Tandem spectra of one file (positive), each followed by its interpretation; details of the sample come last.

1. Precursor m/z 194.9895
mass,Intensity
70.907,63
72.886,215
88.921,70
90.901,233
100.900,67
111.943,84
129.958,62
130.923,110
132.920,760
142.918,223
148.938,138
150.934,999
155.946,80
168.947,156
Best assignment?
Likely inorganic or metal-containing ion. Estimated probability 0.80. Observed at 1.1 min.

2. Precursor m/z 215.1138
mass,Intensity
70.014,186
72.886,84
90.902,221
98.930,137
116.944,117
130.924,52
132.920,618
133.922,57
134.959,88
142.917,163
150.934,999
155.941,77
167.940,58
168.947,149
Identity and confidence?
Likely inorganic or metal-containing ion. Estimated probability 0.80. Observed at 1.1 min.

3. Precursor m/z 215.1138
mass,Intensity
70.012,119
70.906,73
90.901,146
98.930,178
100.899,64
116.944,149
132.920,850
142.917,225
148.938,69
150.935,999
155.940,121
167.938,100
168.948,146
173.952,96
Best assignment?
Likely inorganic or metal-containing ion. Estimated probability 0.80. Observed at 1.1 min.

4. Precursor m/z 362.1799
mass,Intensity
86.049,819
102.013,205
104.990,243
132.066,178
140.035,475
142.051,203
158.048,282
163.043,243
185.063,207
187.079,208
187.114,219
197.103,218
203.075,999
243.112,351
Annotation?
Fragments with one fitting formula: 132.066 C5H10NO3+. Observed at 1.1 min.

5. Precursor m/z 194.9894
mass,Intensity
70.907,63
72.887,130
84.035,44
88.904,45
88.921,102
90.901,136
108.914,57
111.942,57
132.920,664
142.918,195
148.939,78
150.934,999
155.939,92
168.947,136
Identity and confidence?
Likely inorganic or metal-containing ion. Estimated probability 0.80. Observed at 1.2 min.

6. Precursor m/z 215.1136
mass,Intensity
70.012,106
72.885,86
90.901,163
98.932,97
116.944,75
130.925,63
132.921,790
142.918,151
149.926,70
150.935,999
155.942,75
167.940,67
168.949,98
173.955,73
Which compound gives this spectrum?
Likely inorganic or metal-containing ion. Estimated probability 0.80. Observed at 1.2 min.

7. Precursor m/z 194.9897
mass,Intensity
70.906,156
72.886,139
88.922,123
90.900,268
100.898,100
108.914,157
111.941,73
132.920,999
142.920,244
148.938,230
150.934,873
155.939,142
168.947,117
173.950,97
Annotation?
Likely inorganic or metal-containing ion. Estimated probability 0.80. Observed at 1.2 min.

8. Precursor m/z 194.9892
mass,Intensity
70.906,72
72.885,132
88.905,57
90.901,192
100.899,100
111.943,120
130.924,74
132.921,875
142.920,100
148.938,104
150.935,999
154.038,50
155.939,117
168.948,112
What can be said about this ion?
Likely inorganic or metal-containing ion. Estimated probability 0.80. Observed at 1.3 min.

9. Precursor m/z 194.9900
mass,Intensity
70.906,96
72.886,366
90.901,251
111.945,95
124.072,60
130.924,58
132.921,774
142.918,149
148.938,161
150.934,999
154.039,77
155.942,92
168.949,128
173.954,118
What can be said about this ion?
Likely inorganic or metal-containing ion. Estimated probability 0.80. Observed at 1.3 min.

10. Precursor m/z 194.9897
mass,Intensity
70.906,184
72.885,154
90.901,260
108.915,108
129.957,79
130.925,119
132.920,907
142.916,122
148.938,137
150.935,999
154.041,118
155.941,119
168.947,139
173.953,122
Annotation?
Likely inorganic or metal-containing ion. Estimated probability 0.80. Observed at 1.3 min.

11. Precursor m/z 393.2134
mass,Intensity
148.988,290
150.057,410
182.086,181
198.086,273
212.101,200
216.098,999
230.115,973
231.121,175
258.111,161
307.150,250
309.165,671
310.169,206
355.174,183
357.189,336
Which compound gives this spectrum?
Mass differences fit 2 H2O to 357.189. Observed at 1.4 min.

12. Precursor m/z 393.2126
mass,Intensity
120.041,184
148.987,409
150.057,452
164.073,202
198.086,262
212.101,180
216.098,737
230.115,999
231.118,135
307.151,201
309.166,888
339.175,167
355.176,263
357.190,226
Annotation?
Mass differences fit 2 H2O to 357.190. Observed at 1.4 min.

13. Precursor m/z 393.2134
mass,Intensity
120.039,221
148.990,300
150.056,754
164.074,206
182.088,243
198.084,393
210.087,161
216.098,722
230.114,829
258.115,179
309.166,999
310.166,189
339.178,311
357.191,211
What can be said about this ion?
Mass differences fit 2 H2O to 357.191. Observed at 1.4 min.

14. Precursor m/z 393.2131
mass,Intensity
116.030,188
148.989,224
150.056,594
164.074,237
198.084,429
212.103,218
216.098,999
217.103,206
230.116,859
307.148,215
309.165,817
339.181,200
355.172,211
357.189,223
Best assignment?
Mass differences fit 2 H2O to 357.189, 3 H2O to 339.181. Observed at 1.5 min.

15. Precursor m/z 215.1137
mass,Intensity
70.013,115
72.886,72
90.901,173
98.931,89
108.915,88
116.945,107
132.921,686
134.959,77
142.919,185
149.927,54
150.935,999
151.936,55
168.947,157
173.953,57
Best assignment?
Likely inorganic or metal-containing ion. Estimated probability 0.80. Observed at 1.7 min.

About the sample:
Acquired on: impact HD
Study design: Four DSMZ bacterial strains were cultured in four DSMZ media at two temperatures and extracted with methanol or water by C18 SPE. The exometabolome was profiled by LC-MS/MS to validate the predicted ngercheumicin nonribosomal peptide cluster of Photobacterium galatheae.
This injection: setting: growth temperature 30 C; extract: water; medium: DSMZ medium 830; run type: medium control
Title: Untargeted LC-MS/MS bacterial exometabolome
Keywords: Natural products
